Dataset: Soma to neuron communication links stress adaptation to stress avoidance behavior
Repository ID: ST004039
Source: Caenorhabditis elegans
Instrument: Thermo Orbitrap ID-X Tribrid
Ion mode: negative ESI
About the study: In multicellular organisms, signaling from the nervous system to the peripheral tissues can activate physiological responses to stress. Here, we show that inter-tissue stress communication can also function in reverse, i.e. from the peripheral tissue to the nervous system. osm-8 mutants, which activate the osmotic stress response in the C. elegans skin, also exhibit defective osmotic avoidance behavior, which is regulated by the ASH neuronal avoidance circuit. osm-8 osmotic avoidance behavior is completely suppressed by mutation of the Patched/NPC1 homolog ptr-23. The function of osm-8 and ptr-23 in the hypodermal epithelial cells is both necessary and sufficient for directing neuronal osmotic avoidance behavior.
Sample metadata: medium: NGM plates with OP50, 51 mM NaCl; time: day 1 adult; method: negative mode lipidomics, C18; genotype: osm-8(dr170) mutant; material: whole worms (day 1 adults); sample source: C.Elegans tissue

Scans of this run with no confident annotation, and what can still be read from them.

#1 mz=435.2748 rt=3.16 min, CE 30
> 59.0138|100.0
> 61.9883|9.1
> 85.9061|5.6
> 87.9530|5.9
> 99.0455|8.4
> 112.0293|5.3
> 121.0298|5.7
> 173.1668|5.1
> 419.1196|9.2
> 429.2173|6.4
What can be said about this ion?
Ion formula C25H39O6-; adduct and structure open. A better scan would help confirm this. The spectrum may be mixed.
Fragment ions: 59.0138 C2H3O2-; 99.0455 C5H7O2-; 121.0298 C7H5O2-

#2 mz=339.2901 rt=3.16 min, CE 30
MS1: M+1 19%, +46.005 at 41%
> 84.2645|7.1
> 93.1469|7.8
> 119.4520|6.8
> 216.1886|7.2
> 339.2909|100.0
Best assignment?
Ion formula C21H39O3-; adduct and structure open. A better scan would help confirm this.

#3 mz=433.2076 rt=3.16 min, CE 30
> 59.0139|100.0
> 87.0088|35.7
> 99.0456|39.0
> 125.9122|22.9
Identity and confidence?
Ion formula probably C20H33O10-. The spectrum may be mixed.
Fragment ions: 59.0139 C2H3O2-; 87.0088 C3H3O3-; 99.0456 C5H7O2-

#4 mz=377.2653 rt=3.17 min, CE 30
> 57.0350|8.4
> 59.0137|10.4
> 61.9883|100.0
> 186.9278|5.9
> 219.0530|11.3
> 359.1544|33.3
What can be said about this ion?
Unknown. The spectrum may be mixed.

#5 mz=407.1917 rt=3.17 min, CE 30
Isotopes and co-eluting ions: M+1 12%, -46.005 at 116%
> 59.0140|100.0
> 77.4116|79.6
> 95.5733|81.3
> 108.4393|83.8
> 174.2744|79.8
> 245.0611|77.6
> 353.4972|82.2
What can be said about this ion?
Ion formula C18H31O10-; adduct and structure open. A better scan would help confirm this. Much of the strong signal is not assigned to this ion.

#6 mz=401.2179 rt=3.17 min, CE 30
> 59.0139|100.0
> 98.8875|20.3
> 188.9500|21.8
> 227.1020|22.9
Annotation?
Ion formula probably C20H33O8-. The spectrum may be mixed.
Fragment ions: 59.0139 C2H3O2-

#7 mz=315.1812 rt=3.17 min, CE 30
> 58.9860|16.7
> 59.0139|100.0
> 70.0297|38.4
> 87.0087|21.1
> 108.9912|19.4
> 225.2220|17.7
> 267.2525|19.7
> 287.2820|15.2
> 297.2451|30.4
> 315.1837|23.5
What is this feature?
Ion formula C16H27O6-; adduct and structure open. A better scan would help confirm this. The spectrum may be mixed.

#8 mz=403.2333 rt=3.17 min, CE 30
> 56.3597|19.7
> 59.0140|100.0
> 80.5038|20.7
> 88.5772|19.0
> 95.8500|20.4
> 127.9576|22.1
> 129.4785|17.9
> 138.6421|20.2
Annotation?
Ion formula C20H35O8-; adduct and structure open. A better scan would help confirm this. Much of the strong signal is not assigned to this ion. The spectrum may be mixed.

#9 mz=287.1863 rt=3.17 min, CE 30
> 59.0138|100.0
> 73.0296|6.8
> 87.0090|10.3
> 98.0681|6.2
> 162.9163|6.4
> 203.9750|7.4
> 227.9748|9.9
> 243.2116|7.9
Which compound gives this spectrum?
Ion formula C15H27O5-; adduct and structure open. A better scan would help confirm this. The spectrum may be mixed.
Fragment ions: 59.0138 C2H3O2-; 73.0296 C3H5O2-; 87.0090 C3H3O3-

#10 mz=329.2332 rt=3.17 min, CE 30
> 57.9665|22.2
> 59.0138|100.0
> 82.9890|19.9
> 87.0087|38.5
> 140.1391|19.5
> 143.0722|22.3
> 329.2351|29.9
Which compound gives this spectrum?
Ion formula C18H33O5-; adduct and structure open. A better scan would help confirm this. The spectrum may be mixed.
Fragment ions: 59.0138 C2H3O2-; 87.0087 C3H3O3-; 143.0722 C7H11O3-; 329.2351 precursor

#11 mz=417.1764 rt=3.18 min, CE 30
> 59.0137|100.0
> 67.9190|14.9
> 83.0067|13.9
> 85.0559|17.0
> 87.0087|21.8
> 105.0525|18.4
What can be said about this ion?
No confident match or formula. The spectrum may be mixed.

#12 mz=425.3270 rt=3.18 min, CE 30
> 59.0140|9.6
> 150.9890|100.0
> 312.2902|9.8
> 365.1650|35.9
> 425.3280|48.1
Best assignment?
Ion formula C25H45O5-; adduct and structure open. A better scan would help confirm this. Much of the strong signal is not assigned to this ion. The spectrum may be mixed.

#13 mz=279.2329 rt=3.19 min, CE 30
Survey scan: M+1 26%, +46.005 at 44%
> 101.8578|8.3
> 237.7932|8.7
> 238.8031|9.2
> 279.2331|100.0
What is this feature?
Ion formula probably C18H31O2-. This ion alone may not settle the call.

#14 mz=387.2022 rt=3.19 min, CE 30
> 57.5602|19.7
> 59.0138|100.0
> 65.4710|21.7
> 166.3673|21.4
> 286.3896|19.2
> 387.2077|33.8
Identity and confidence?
Ion formula C19H31O8-; adduct and structure open. A better scan would help confirm this. The spectrum may be mixed.
Fragment ions: 59.0138 C2H3O2-

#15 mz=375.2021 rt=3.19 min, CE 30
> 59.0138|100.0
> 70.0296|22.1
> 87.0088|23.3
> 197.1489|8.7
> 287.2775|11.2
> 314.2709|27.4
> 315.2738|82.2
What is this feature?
Ion formula C18H31O8-; adduct and structure open. A better scan would help confirm this. Much of the strong signal is not assigned to this ion. The spectrum may be mixed.

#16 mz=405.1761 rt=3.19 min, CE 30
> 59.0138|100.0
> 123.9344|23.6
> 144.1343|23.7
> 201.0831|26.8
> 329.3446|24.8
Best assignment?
Ion formula probably C18H29O10-. The spectrum may be mixed.
Fragment ions: 59.0138 C2H3O2-

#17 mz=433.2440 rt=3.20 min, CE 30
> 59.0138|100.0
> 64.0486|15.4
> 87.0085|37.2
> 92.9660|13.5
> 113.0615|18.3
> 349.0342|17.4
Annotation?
Ion formula probably C21H37O9-. A better scan would help confirm this. The spectrum may be mixed.
Fragment ions: 59.0138 C2H3O2-; 87.0085 C3H3O3-; 113.0615 C6H9O2-

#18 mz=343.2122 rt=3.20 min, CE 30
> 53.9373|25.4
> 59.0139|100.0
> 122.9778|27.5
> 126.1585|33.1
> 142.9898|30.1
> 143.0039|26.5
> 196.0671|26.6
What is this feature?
Ion formula probably C18H31O6-. Much of the strong signal is not assigned to this ion. The spectrum may be mixed.

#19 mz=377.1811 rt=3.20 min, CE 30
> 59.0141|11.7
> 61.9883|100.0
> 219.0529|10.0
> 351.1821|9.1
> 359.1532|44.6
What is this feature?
Ion formula probably C17H29O9-. This ion alone may not settle the call. Much of the strong signal is not assigned to this ion. The spectrum may be mixed.

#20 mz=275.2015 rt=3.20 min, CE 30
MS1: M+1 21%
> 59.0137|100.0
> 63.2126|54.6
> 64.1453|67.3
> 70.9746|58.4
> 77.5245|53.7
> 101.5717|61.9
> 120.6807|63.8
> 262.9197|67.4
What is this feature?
Ion formula C18H27O2-; adduct and structure open. A better scan would help confirm this. Much of the strong signal is not assigned to this ion.

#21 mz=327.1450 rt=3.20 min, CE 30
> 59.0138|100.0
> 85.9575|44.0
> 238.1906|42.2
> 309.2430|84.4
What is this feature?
Ion formula C16H23O7-; adduct and structure open. A better scan would help confirm this. The spectrum may be mixed.

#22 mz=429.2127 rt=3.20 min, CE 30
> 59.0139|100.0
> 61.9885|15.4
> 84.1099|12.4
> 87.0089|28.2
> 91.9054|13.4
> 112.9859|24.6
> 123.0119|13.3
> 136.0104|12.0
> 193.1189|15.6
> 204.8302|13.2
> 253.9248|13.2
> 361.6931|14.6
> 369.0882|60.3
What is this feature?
Ion formula probably C21H33O9-. A better scan would help confirm this. Much of the strong signal is not assigned to this ion. The spectrum may be mixed.

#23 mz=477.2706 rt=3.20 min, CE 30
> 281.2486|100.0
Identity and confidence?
Ion formula probably C23H41O10-. A better scan would help confirm this. The spectrum may be mixed.
Fragment ions: 281.2486 C18H33O2-

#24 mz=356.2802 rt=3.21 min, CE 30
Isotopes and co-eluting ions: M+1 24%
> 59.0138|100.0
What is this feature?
Ion formula C20H38NO4-; adduct and structure open. A better scan would help confirm this.
Fragment ions: 59.0138 C2H3O2-

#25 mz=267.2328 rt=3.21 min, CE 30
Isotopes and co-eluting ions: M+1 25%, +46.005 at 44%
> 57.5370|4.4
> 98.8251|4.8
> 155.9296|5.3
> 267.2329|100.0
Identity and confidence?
Ion formula C17H31O2-; adduct and structure open. A better scan would help confirm this.

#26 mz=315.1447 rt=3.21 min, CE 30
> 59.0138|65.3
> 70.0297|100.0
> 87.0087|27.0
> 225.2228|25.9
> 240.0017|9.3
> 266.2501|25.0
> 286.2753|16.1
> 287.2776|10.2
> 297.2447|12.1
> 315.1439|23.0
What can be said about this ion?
Ion formula probably C15H23O7-. A better scan would help confirm this. The spectrum may be mixed.

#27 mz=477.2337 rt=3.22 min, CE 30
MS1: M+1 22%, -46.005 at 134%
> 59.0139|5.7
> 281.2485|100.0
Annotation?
Ion formula probably C22H37O11-. A better scan would help confirm this.
Fragment ions: 59.0139 C2H3O2-; 281.2485 C18H33O2-

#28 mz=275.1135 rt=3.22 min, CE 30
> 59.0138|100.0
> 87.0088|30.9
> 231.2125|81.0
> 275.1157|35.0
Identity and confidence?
Ion formula probably C12H19O7-. The spectrum may be mixed.
Fragment ions: 59.0138 C2H3O2-; 87.0088 C3H3O3-; 275.1157 precursor

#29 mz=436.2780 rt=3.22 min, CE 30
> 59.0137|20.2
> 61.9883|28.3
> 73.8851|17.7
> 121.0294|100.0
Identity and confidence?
Ion formula probably C25H39O6-. The selected precursor is its M+1 isotope peak. The spectrum may be mixed.
